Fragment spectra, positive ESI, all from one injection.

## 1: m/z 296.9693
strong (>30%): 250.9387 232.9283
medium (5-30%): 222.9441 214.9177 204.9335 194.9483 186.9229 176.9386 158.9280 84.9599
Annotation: Likely inorganic or metal-containing ion. tR 472 s.

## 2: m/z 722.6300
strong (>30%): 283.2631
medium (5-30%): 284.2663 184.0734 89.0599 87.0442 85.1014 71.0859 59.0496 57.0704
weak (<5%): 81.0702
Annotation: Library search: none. Candidate ion formulas, none certain: C44H84NO6+ (score 0.82, explains 91%). If right, neutral C44H80O6, [M+NH4]+. Under C44H84NO6+: peaks explained: 283.2631 C18H35O2+, 87.0442 C4H7O2+, 85.1014 C6H13+, 71.0859 C5H11+, 59.0496 C3H7O+, 57.0704 C4H9+. tR 454 s.

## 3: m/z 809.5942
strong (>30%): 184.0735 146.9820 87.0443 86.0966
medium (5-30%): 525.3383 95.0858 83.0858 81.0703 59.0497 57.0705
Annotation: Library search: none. No confident formula. Low-mass fragments fit 95.0858 C7H11+, 87.0443 C4H7O2+, 86.0966 C5H12N+, 83.0858 C6H11+, 81.0703 C6H9+, 59.0497 C3H7O+, 57.0705 C4H9+. tR 457 s.

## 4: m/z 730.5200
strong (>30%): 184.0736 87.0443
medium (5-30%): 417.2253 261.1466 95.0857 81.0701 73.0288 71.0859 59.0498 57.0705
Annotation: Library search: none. No confident formula. Low-mass fragments fit 95.0857 C7H11+, 87.0443 C4H7O2+, 81.0701 C6H9+, 73.0288 C3H5O2+, 71.0859 C5H11+, 59.0498 C3H7O+, 57.0705 C4H9+. tR 421 s.

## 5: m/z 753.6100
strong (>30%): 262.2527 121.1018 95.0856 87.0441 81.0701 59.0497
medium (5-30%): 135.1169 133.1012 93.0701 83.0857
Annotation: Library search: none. Candidate ion formulas, none certain: C42H81N4O7+ (score 0.10, explains 93%). Low-mass fragments fit 135.1169 C10H15+, 95.0856 C7H11+, 93.0701 C7H9+, 87.0441 C4H7O2+, 83.0857 C6H11+, 81.0701 C6H9+, 59.0497 C3H7O+. tR 442 s.

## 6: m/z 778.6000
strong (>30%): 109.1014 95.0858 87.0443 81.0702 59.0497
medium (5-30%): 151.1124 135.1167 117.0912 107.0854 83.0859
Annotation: Ion formula probably C42H85NO9P+. This ion alone may not settle the call. tR 427 s.
Peak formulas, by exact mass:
  151.1124: C10H15O+
  135.1167: C10H15+
  117.0912: C6H13O2+
  109.1014: C8H13+
  107.0854: C8H11+
  95.0858: C7H11+
  87.0443: C4H7O2+
  83.0859: C6H11+
  81.0702: C6H9+
  59.0497: C3H7O+

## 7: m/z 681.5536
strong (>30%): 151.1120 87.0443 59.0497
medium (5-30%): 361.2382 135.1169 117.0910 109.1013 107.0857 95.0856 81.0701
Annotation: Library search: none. No confident formula. Low-mass fragments fit 151.1120 C10H15O+, 135.1169 C10H15+, 109.1013 C8H13+, 107.0857 C8H11+, 95.0856 C7H11+, 87.0443 C4H7O2+, 81.0701 C6H9+, 59.0497 C3H7O+. tR 431 s.

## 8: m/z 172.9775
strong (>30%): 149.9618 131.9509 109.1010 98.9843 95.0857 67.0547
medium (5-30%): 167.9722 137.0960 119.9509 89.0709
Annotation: Likely inorganic or metal-containing ion. A better scan would help confirm this. tR 514 s.

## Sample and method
Organism: Homo sapiens
Acquired on: Q Exactive
Preparation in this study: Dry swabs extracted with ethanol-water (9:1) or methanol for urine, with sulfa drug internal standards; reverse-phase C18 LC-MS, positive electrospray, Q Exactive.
Clinical group: healthy
Extract: ethanol-water (9:1)
Material: nasal cavity
Method: C18 positive ESI, Q Exactive
Title: Amerindians UrbanizationGradient
